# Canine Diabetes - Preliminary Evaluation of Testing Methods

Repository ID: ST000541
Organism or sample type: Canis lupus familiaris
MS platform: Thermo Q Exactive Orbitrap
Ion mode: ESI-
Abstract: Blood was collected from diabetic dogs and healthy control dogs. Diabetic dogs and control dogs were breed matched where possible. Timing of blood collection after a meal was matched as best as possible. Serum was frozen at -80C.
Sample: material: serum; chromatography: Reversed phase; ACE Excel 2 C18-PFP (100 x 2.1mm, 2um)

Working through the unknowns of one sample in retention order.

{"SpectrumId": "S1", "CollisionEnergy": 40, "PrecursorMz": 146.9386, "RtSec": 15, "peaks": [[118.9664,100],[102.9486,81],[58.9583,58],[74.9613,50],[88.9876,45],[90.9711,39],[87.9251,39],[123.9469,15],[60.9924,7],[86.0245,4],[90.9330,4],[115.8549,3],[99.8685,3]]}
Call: Reads as inorganic or metal-containing ion. Confidence 0.80. The spectrum may be mixed.

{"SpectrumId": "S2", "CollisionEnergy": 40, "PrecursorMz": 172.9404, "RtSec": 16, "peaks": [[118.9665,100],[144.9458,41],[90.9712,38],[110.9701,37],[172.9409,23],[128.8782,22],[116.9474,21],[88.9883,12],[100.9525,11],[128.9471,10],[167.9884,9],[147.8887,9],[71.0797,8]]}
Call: Reads as inorganic or metal-containing ion. Confidence 0.80.

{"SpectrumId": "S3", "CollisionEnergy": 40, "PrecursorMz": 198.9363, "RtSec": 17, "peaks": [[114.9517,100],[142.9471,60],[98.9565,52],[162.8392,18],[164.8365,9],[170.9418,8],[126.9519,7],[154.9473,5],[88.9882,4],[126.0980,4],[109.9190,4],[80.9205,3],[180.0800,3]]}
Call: Reads as inorganic or metal-containing ion. Confidence 0.80.

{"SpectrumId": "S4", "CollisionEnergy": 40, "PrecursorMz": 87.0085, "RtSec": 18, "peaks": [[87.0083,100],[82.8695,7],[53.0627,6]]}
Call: Ion formula probably C3H3O3-. This ion alone may not settle the call.

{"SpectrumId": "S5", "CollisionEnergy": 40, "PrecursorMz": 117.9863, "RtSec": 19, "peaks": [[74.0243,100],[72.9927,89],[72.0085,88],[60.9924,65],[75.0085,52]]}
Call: The ion is C3HO5-. The selected precursor is its M+1 isotope peak. The spectrum may be mixed.

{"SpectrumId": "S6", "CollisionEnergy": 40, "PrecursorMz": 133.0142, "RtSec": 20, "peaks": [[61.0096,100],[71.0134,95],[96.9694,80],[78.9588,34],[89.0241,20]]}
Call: The ion is C4H5O5-. The spectrum may be mixed.

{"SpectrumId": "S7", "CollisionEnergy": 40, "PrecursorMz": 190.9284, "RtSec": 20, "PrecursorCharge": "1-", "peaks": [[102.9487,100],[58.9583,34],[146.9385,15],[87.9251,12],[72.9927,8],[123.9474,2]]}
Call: Reads as inorganic or metal-containing ion. Confidence 0.80.

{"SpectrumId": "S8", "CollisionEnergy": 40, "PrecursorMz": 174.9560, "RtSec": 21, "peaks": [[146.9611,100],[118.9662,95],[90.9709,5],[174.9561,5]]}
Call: Probably not a sample metabolite as such: calcium adduct ion, CaC3H3O6-. Confidence 0.89.
